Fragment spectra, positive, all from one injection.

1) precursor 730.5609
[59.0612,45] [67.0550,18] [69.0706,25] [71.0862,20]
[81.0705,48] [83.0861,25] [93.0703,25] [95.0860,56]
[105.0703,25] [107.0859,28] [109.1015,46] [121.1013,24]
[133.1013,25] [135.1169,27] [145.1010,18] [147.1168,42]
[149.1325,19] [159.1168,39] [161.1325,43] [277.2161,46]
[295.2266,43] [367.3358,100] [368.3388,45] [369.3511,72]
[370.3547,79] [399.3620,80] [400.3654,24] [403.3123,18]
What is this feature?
Fragments with one fitting formula: 161.1325 C12H17+, 159.1168 C12H15+, 149.1325 C11H17+, 147.1168 C11H15+, 145.1010 C11H13+, 135.1169 C10H15+, 133.1013 C10H13+, 121.1013 C9H13+, 109.1015 C8H13+, 107.0859 C8H11+, 105.0703 C8H9+, 95.0860 C7H11+, 93.0703 C7H9+, 83.0861 C6H11+, 81.0705 C6H9+, 71.0862 C5H11+, 69.0706 C5H9+, 67.0550 C5H7+, 59.0612 C2H7N2+. Formula: undetermined. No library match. Retention time: 11.6 min.

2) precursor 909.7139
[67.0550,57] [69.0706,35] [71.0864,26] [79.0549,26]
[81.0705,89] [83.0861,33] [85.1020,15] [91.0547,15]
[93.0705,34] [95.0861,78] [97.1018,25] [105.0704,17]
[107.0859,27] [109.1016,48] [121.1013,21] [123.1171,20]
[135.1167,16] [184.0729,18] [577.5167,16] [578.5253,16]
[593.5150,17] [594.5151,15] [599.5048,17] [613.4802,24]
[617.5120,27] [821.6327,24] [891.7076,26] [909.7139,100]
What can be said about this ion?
Best ion formula, uncertain: C55H98NaO8+. Retention time: 11.6 min.
Assigned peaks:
67.0550 C5H7+
69.0706 C5H9+
71.0864 C5H11+
79.0549 C6H7+
81.0705 C6H9+
83.0861 C6H11+
85.1020 C6H13+
91.0547 C7H7+
93.0705 C7H9+
95.0861 C7H11+
97.1018 C7H13+
105.0704 C8H9+
107.0859 C8H11+
109.1016 C8H13+
121.1013 C9H13+
123.1171 C9H15+
135.1167 C10H15+
821.6327 C50H86NaO7+
891.7076 C55H96NaO7+
909.7139 precursor

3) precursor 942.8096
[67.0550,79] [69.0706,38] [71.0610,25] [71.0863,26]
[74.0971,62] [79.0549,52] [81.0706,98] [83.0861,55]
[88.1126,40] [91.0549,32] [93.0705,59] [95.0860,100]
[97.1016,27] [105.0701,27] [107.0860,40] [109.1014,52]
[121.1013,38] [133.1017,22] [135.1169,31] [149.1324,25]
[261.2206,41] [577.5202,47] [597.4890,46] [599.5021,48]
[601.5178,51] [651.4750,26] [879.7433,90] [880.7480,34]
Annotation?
Best ion formula, uncertain: C59H108NO7+. Retention time: 11.7 min.
Assigned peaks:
67.0550 C5H7+
69.0706 C5H9+
71.0863 C5H11+
79.0549 C6H7+
81.0706 C6H9+
83.0861 C6H11+
91.0549 C7H7+
93.0705 C7H9+
95.0860 C7H11+
97.1016 C7H13+
105.0701 C8H9+
107.0860 C8H11+
109.1014 C8H13+
121.1013 C9H13+
133.1017 C10H13+
135.1169 C10H15+
149.1324 C11H17+
261.2206 C18H29O+
577.5202 C37H69O4+
597.4890 C39H65O4+
599.5021 C39H67O4+
601.5178 C39H69O4+
879.7433 C57H99O6+

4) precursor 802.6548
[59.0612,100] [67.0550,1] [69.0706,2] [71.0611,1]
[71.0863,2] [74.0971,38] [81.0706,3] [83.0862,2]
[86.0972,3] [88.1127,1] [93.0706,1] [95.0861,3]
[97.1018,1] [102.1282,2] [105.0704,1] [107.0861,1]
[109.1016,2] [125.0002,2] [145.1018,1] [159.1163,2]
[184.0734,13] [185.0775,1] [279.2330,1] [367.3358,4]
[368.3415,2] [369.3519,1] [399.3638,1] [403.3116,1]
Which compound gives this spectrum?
Fragments with one fitting formula: 74.0971 C4H12N+, 59.0612 C2H7N2+. Formula: undetermined. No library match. Retention time: 11.7 min.

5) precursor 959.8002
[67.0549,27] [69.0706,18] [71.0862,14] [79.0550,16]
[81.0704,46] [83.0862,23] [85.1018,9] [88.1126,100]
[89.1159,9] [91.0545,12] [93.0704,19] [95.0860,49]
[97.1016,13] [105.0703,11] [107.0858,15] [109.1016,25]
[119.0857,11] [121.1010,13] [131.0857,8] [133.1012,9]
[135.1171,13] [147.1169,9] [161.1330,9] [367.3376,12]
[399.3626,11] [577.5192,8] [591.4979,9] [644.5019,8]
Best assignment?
Best ion formula, uncertain: C58H107N2O8+. Another ion of the same compound would help confirm this. Retention time: 11.8 min.
Assigned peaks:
67.0549 C5H7+
69.0706 C5H9+
71.0862 C5H11+
79.0550 C6H7+
81.0704 C6H9+
83.0862 C6H11+
85.1018 C6H13+
88.1126 C5H14N+
91.0545 C7H7+
93.0704 C7H9+
95.0860 C7H11+
97.1016 C7H13+
105.0703 C8H9+
107.0858 C8H11+
109.1016 C8H13+
119.0857 C9H11+
121.1010 C9H13+
131.0857 C10H11+
133.1012 C10H13+
135.1171 C10H15+
147.1169 C11H15+
161.1330 C12H17+
367.3376 C27H43+
399.3626 C28H47O+

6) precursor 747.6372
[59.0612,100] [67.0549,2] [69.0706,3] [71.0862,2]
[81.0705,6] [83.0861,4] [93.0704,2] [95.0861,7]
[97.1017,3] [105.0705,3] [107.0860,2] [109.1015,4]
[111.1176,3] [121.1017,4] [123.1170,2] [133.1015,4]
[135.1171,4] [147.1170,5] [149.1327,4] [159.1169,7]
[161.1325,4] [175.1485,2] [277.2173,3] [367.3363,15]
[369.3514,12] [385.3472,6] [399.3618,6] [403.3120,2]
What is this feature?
Best ion formula, uncertain: C49H83N2O3+. Another ion of the same compound would help confirm this. Retention time: 11.8 min.
Assigned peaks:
59.0612 C2H7N2+
81.0705 C6H9+
95.0861 C7H11+
109.1015 C8H13+
147.1170 C11H15+
159.1169 C12H15+
161.1325 C12H17+
367.3363 C27H43+
369.3514 C27H45+
385.3472 C27H45O+

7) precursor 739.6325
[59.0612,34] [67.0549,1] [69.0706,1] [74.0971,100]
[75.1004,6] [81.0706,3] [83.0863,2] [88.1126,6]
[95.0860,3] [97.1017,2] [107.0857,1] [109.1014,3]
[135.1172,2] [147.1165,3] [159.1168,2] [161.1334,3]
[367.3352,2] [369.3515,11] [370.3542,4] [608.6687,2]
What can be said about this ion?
Fragments with one fitting formula: 88.1126 C5H14N+, 74.0971 C4H12N+, 59.0612 C2H7N2+. Ranked ion formulas (unconfirmed): C47H83N2O4+ (score 0.20, explains 92%). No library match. Retention time: 11.8 min.

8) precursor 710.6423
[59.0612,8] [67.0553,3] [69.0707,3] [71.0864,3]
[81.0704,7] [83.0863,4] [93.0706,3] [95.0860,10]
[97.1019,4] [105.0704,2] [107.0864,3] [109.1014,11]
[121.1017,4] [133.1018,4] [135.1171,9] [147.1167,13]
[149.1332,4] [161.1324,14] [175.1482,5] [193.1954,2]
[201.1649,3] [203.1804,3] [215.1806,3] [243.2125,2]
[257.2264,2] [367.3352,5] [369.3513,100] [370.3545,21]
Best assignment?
A weak lead: CE 20:2;O, C47H80O3, [M+NH4]+. Retention time: 11.8 min.
Assigned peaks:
81.0704 C6H9+
95.0860 C7H11+
97.1019 C7H13+
109.1014 C8H13+
121.1017 C9H13+
133.1018 C10H13+
135.1171 C10H15+
147.1167 C11H15+
149.1332 C11H17+
161.1324 C12H17+
175.1482 C13H19+
367.3352 C27H43+
369.3513 C27H45+

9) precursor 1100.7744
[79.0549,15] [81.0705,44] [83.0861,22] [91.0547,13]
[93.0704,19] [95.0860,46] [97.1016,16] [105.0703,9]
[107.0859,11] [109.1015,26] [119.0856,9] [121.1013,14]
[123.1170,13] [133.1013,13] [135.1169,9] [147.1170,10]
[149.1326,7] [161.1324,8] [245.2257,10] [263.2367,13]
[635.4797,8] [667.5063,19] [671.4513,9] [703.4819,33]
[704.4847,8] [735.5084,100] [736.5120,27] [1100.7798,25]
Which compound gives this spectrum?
Fragments with one fitting formula: 161.1324 C12H17+, 149.1326 C11H17+, 147.1170 C11H15+, 135.1169 C10H15+, 133.1013 C10H13+, 123.1170 C9H15+, 121.1013 C9H13+, 119.0856 C9H11+, 109.1015 C8H13+, 107.0859 C8H11+, 105.0703 C8H9+, 97.1016 C7H13+, 95.0860 C7H11+, 93.0704 C7H9+, 91.0547 C7H7+, 83.0861 C6H11+, 81.0705 C6H9+, 79.0549 C6H7+. Formula: undetermined. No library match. Retention time: 11.8 min.

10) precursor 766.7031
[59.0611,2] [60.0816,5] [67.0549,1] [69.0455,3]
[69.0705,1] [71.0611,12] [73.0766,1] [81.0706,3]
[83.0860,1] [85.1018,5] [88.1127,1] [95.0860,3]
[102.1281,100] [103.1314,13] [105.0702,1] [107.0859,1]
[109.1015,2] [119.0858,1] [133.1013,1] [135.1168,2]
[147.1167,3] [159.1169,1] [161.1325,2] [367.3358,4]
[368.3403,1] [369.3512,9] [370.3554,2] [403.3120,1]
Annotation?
Fragments with one fitting formula: 102.1281 C6H16N+, 71.0611 C3H7N2+, 60.0816 C3H10N+. Formula: undetermined. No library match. Retention time: 11.8 min.

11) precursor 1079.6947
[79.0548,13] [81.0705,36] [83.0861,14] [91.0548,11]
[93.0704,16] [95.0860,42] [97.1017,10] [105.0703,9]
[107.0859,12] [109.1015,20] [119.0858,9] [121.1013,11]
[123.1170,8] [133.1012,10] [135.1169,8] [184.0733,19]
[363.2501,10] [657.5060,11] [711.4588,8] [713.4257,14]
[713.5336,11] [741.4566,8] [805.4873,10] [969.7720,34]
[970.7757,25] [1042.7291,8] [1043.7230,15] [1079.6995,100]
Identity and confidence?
Losses from the precursor: HCl to 1043.7230. Fragments with one fitting formula: 135.1169 C10H15+, 133.1012 C10H13+, 123.1170 C9H15+, 121.1013 C9H13+, 119.0858 C9H11+, 109.1015 C8H13+, 107.0859 C8H11+, 105.0703 C8H9+, 97.1017 C7H13+, 95.0860 C7H11+, 93.0704 C7H9+, 91.0548 C7H7+, 83.0861 C6H11+, 81.0705 C6H9+, 79.0548 C6H7+. Formula: undetermined. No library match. Retention time: 11.9 min.

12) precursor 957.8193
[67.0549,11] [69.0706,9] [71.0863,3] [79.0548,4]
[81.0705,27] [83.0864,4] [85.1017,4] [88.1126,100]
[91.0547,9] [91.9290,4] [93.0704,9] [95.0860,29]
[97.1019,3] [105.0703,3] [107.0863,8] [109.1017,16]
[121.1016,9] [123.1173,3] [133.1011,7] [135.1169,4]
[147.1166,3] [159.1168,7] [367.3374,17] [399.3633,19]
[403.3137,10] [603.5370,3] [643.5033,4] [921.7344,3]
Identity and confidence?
Best ion formula, uncertain: C59H109N2O7+. Another ion of the same compound would help confirm this. Retention time: 11.9 min.
Assigned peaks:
67.0549 C5H7+
69.0706 C5H9+
79.0548 C6H7+
81.0705 C6H9+
88.1126 C5H14N+
91.0547 C7H7+
93.0704 C7H9+
95.0860 C7H11+
107.0863 C8H11+
109.1017 C8H13+
121.1016 C9H13+
133.1011 C10H13+
159.1168 C12H15+
367.3374 C27H43+
399.3633 C28H47O+
403.3137 C28H39N2+
643.5033 C39H67N2O5+

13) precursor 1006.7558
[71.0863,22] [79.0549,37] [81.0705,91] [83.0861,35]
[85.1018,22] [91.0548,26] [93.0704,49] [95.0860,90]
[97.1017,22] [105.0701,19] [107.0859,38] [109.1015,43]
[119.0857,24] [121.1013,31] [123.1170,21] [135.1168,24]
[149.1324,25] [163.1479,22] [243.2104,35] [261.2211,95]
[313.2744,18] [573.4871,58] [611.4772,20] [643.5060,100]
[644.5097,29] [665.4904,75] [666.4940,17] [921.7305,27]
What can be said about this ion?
Fragments with one fitting formula: 149.1324 C11H17+, 135.1168 C10H15+, 123.1170 C9H15+, 121.1013 C9H13+, 119.0857 C9H11+, 109.1015 C8H13+, 107.0859 C8H11+, 105.0701 C8H9+, 97.1017 C7H13+, 95.0860 C7H11+, 93.0704 C7H9+, 91.0548 C7H7+, 85.1018 C6H13+, 83.0861 C6H11+, 81.0705 C6H9+, 79.0549 C6H7+, 71.0863 C5H11+. Formula: undetermined. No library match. Retention time: 12.0 min.

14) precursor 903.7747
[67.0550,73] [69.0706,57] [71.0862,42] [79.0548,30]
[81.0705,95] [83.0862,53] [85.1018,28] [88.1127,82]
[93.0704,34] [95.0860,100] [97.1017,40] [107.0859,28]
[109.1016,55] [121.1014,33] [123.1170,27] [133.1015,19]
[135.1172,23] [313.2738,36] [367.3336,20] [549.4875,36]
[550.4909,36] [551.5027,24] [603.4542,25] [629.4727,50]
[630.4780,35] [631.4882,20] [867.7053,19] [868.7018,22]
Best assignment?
Best ion formula, uncertain: C55H103N2O7+. Another ion of the same compound would help confirm this. Retention time: 12.0 min.
Assigned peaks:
67.0550 C5H7+
69.0706 C5H9+
71.0862 C5H11+
79.0548 C6H7+
81.0705 C6H9+
83.0862 C6H11+
85.1018 C6H13+
88.1127 C5H14N+
93.0704 C7H9+
95.0860 C7H11+
97.1017 C7H13+
107.0859 C8H11+
109.1016 C8H13+
121.1014 C9H13+
123.1170 C9H15+
133.1015 C10H13+
135.1172 C10H15+
313.2738 C19H37O3+
367.3336 C22H43N2O2+
551.5027 C35H67O4+
603.4542 C36H61NO6+•

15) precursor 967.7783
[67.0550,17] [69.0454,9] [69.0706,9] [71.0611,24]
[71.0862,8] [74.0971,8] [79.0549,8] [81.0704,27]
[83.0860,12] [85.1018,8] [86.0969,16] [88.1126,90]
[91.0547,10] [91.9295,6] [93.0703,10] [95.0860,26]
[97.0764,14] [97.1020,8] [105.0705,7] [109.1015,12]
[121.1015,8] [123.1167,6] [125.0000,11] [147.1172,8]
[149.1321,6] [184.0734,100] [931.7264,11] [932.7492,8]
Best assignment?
Fragments with one fitting formula: 147.1172 C11H15+, 123.1167 C9H15+, 121.1015 C9H13+, 109.1015 C8H13+, 105.0705 C8H9+, 97.1020 C7H13+, 97.0764 C5H9N2+, 95.0860 C7H11+, 93.0703 C7H9+, 91.0547 C7H7+, 88.1126 C5H14N+, 86.0969 C5H12N+, 85.1018 C6H13+, 83.0860 C6H11+, 81.0704 C6H9+, 79.0549 C6H7+, 74.0971 C4H12N+, 71.0862 C5H11+, 71.0611 C3H7N2+, 69.0706 C5H9+, 69.0454 C3H5N2+, 67.0550 C5H7+. Formula: undetermined. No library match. Retention time: 12.0 min.

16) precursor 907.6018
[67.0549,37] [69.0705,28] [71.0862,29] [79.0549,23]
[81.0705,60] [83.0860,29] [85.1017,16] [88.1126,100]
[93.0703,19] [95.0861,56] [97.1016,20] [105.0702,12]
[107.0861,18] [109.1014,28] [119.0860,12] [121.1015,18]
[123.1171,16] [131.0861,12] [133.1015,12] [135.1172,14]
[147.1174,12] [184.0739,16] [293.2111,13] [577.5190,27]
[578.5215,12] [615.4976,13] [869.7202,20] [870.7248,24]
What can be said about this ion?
Fragments with one fitting formula: 147.1174 C11H15+, 135.1172 C10H15+, 133.1015 C10H13+, 131.0861 C10H11+, 123.1171 C9H15+, 121.1015 C9H13+, 119.0860 C9H11+, 109.1014 C8H13+, 107.0861 C8H11+, 105.0702 C8H9+, 97.1016 C7H13+, 95.0861 C7H11+, 93.0703 C7H9+, 88.1126 C5H14N+, 85.1017 C6H13+, 83.0860 C6H11+, 81.0705 C6H9+, 79.0549 C6H7+, 71.0862 C5H11+, 69.0705 C5H9+, 67.0549 C5H7+. Formula: undetermined. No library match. Retention time: 12.0 min.

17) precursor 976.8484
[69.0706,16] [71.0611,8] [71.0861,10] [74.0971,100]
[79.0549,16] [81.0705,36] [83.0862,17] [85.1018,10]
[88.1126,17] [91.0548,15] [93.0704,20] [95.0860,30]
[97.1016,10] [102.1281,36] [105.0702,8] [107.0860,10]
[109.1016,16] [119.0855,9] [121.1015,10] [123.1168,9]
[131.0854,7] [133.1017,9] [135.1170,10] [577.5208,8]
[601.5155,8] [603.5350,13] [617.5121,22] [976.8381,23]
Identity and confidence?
Fragments with one fitting formula: 135.1170 C10H15+, 133.1017 C10H13+, 131.0854 C10H11+, 123.1168 C9H15+, 121.1015 C9H13+, 119.0855 C9H11+, 109.1016 C8H13+, 107.0860 C8H11+, 105.0702 C8H9+, 102.1281 C6H16N+, 97.1016 C7H13+, 95.0860 C7H11+, 93.0704 C7H9+, 91.0548 C7H7+, 88.1126 C5H14N+, 85.1018 C6H13+, 83.0862 C6H11+, 81.0705 C6H9+, 79.0549 C6H7+, 74.0971 C4H12N+, 71.0861 C5H11+, 71.0611 C3H7N2+, 69.0706 C5H9+. Formula: undetermined. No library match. Retention time: 12.0 min.

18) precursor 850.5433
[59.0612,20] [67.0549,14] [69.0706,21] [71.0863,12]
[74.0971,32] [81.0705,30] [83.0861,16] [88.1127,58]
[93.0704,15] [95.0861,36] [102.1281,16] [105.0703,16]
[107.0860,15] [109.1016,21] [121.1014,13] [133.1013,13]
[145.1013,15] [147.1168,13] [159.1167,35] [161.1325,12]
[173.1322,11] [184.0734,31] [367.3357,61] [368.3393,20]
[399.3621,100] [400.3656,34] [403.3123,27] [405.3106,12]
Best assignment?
Fragments with one fitting formula: 161.1325 C12H17+, 159.1167 C12H15+, 147.1168 C11H15+, 145.1013 C11H13+, 133.1013 C10H13+, 121.1014 C9H13+, 109.1016 C8H13+, 107.0860 C8H11+, 105.0703 C8H9+, 102.1281 C6H16N+, 95.0861 C7H11+, 93.0704 C7H9+, 88.1127 C5H14N+, 83.0861 C6H11+, 81.0705 C6H9+, 74.0971 C4H12N+, 71.0863 C5H11+, 69.0706 C5H9+, 67.0549 C5H7+, 59.0612 C2H7N2+. Formula: undetermined. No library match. Retention time: 12.0 min.

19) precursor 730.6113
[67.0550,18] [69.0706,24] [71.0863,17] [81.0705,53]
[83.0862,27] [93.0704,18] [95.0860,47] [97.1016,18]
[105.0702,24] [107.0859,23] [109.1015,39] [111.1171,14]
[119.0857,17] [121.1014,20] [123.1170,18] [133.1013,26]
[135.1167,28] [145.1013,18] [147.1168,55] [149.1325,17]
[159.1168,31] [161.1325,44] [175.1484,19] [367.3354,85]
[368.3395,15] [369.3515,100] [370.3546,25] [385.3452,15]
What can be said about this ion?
A weak lead: CE 22:6;O, C49H76O3, [M+NH4]+. Retention time: 12.0 min.
Assigned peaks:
67.0550 C5H7+
69.0706 C5H9+
71.0863 C5H11+
81.0705 C6H9+
83.0862 C6H11+
93.0704 C7H9+
95.0860 C7H11+
97.1016 C7H13+
105.0702 C8H9+
107.0859 C8H11+
109.1015 C8H13+
111.1171 C8H15+
119.0857 C9H11+
121.1014 C9H13+
123.1170 C9H15+
133.1013 C10H13+
135.1167 C10H15+
145.1013 C11H13+
147.1168 C11H15+
149.1325 C11H17+
159.1168 C12H15+
161.1325 C12H17+
175.1484 C13H19+
367.3354 C27H43+
369.3515 C27H45+
385.3452 C27H45O+

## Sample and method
Species: Homo sapiens
Preparation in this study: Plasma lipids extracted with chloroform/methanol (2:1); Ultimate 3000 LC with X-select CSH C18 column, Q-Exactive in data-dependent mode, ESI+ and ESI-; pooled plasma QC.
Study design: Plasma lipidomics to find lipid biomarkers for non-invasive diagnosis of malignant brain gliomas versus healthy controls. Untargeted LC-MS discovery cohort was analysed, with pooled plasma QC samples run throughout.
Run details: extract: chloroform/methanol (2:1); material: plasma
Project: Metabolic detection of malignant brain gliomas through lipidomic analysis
Keywords: Malignant brain gliomas, Lipidomics
MassIVE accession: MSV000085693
